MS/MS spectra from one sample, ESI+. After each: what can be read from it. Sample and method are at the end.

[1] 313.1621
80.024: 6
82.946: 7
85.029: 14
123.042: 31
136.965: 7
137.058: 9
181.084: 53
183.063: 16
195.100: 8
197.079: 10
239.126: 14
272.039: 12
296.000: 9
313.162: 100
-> Fragments with one fitting formula: 85.029 C4H5O2+, 80.024 C3H2N3+. No confident formula. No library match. Observed at 0.8 min.

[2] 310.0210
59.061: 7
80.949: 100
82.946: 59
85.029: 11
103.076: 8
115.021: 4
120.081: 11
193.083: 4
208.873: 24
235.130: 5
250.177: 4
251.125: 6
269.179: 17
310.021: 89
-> Fragments with one fitting formula: 103.076 C5H11O2+, 85.029 C4H5O2+, 59.061 C2H7N2+. No confident formula. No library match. Observed at 0.8 min.

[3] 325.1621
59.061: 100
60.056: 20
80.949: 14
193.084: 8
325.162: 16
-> Fragments with one fitting formula: 59.061 C2H7N2+. Formula candidates: C13H21N6O4+ 0.19. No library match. Observed at 0.8 min.

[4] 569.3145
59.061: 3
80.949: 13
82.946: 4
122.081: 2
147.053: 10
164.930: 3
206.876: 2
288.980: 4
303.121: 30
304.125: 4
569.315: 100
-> Ion formula probably C24H50NaO13+. This ion alone may not settle the call. Observed at 0.8 min.

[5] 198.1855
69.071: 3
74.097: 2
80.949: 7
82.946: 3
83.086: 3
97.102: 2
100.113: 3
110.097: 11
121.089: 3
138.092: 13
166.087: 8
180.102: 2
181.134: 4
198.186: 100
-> Ion formula probably C12H24NO+. Observed at 0.8 min.

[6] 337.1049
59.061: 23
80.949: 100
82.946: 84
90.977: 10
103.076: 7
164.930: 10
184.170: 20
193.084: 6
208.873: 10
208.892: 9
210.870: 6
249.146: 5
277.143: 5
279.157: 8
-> Ion formula probably C18H18NaO5+. This spectrum alone may not be enough to confirm it. Observed at 0.8 min.

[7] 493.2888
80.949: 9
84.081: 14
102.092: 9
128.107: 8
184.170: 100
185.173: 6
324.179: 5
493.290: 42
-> Fragments with one fitting formula: 102.092 C5H12NO+, 84.081 C5H10N+. No confident formula. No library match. Observed at 0.8 min.

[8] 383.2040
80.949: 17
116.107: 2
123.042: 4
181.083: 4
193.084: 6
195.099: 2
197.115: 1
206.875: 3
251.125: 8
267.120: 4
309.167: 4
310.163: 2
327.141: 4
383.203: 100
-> Mass differences fit C4H8 to 327.141. Fragments with one fitting formula: 116.107 C6H14NO+. No confident formula. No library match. Observed at 0.8 min.

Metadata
Organism: Homo sapiens
Preparation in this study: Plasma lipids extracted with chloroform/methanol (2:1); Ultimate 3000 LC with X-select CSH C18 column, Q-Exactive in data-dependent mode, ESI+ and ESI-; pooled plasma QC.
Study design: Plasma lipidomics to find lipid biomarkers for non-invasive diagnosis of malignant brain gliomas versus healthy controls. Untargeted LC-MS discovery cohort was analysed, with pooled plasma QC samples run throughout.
Material: plasma
Method: positive mode (ESI+)
Extract: chloroform/methanol (2:1)
Study: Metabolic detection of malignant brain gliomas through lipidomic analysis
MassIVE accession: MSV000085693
